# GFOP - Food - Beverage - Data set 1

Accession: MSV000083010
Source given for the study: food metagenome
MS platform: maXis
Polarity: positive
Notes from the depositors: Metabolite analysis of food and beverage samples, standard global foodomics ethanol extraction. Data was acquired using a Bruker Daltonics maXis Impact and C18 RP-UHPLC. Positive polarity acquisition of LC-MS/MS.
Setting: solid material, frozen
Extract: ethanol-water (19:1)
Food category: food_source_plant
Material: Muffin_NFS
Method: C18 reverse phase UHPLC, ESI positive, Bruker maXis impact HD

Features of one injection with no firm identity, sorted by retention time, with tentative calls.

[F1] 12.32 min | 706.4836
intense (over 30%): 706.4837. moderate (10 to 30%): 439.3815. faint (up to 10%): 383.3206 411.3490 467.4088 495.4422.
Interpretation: Tentatively the lipid PS 31:0 (C37H72NO10P, [M+H-H2O]+). The selected precursor is its M+2 isotope peak.

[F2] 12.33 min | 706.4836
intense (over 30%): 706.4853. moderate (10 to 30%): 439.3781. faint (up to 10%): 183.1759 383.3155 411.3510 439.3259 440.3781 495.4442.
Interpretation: Best ion formula, uncertain: C37H71NO9P+. The selected precursor is its M+2 isotope peak.

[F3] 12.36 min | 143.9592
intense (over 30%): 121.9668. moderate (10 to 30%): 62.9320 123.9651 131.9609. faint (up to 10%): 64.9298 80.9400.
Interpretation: Likely inorganic or metal-containing ion.
